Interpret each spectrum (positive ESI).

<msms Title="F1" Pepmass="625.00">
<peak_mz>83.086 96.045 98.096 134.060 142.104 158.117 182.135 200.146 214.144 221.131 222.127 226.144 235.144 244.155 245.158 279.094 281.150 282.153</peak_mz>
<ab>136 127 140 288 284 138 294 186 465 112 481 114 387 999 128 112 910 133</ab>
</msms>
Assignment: Likely inorganic or metal-containing ion. A better scan would help confirm this. Confidence 0.78. RT = 129 s

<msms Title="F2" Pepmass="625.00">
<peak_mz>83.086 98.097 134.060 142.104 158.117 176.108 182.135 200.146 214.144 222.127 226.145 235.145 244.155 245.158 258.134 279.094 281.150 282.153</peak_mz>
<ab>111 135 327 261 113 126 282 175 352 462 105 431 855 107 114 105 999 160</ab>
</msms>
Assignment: Likely inorganic or metal-containing ion. A better scan would help confirm this. Confidence 0.78. RT = 130 s

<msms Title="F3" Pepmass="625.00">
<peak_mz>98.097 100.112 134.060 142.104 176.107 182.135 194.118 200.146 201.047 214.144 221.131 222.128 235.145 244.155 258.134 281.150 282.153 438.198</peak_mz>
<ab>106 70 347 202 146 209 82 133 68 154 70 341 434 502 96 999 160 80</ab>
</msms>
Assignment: Likely inorganic or metal-containing ion. A better scan would help confirm this. Confidence 0.78. RT = 130 s

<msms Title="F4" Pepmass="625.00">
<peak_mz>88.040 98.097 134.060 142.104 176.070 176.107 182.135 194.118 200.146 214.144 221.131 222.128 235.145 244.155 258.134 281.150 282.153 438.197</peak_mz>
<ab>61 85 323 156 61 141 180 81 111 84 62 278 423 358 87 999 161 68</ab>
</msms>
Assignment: Likely inorganic or metal-containing ion. A better scan would help confirm this. Confidence 0.78. RT = 130 s

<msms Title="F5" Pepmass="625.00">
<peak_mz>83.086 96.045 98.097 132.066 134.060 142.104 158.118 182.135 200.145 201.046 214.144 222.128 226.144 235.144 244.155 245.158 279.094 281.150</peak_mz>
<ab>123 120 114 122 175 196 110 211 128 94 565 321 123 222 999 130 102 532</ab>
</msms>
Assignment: Likely inorganic or metal-containing ion. A better scan would help confirm this. Confidence 0.78. RT = 129 s

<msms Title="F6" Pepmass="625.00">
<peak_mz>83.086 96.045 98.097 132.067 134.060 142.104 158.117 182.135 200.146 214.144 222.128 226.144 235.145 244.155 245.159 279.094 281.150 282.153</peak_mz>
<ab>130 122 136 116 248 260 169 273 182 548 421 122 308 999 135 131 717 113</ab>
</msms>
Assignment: Likely inorganic or metal-containing ion. A better scan would help confirm this. Confidence 0.78. RT = 129 s

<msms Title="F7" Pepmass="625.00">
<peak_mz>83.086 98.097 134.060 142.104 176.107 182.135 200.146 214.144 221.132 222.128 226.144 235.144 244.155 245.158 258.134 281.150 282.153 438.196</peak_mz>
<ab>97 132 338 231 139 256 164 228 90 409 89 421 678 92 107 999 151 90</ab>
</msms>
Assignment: Likely inorganic or metal-containing ion. A better scan would help confirm this. Confidence 0.78. RT = 130 s

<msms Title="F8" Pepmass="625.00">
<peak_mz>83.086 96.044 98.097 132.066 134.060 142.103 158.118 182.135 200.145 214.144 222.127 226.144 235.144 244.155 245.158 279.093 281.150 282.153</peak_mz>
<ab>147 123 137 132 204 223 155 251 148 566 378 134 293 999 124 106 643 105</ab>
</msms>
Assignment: Likely inorganic or metal-containing ion. A better scan would help confirm this. Confidence 0.78. RT = 129 s

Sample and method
Source given for the study: cover crops
Setting: hydroponic
Material: root exudate
Method: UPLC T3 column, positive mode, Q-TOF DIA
Title: CoverCrop RootExudates LCMS/MS DIA
Tags: cover crops, root exudates
